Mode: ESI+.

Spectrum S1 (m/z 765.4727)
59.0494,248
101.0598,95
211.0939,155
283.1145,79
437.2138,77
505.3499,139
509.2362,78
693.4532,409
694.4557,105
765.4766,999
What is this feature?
Small ions: 101.0598 C5H9O2+, 59.0494 C3H7O+. Eluted at 549 s.

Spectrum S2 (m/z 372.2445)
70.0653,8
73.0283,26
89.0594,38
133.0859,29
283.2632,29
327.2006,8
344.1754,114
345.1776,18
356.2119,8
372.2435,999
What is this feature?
Tentative composition C25H30N3+. Eluted at 647 s.

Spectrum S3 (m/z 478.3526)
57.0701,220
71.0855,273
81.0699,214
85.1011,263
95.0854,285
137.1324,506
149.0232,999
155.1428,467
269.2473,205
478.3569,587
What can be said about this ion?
Small ions: 155.1428 C10H19O+, 137.1324 C10H17+, 95.0854 C7H11+, 85.1011 C6H13+, 81.0699 C6H9+, 71.0855 C5H11+, 57.0701 C4H9+. Eluted at 534 s.

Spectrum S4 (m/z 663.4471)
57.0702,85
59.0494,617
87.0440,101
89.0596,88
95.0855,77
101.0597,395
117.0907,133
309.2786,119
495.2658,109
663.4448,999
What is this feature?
Small ions: 117.0907 C6H13O2+, 101.0597 C5H9O2+, 95.0855 C7H11+, 89.0596 C4H9O2+, 87.0440 C4H7O2+, 59.0494 C3H7O+, 57.0702 C4H9+. Formula candidates: C38H63O9+ (score 0.44, explains 83%). Eluted at 562 s.

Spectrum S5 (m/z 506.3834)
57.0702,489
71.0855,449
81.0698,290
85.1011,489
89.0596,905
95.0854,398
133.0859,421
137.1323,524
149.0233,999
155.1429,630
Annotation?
Tentative composition C30H52NO5+. The call may need more than this one scan. (p = 0.70). Eluted at 535 s.
Assigned peaks: 57.0702 C4H9+ | 71.0855 C5H11+ | 81.0698 C6H9+ | 85.1011 C6H13+ | 95.0854 C7H11+ | 137.1323 C10H17+ | 149.0233 C8H5O3+ | 155.1429 C10H19O+

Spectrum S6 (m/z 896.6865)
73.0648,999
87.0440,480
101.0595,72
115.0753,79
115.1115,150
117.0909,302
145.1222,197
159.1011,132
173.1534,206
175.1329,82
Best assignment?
Small ions: 173.1534 C10H21O2+, 145.1222 C8H17O2+, 117.0909 C6H13O2+, 115.1115 C7H15O+, 115.0753 C6H11O2+, 101.0595 C5H9O2+, 87.0440 C4H7O2+, 73.0648 C4H9O+. Eluted at 581 s.

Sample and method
Source given for the study: built environment
MS platform: Q Exactive
Preparation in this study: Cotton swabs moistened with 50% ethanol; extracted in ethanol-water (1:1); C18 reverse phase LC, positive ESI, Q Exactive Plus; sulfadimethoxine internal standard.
Surface location: stair_handrail
Extract: 50% ethanol
Material: metal surface swab
Setting: research building
Method: C18 positive ESI Q Exactive Plus
Data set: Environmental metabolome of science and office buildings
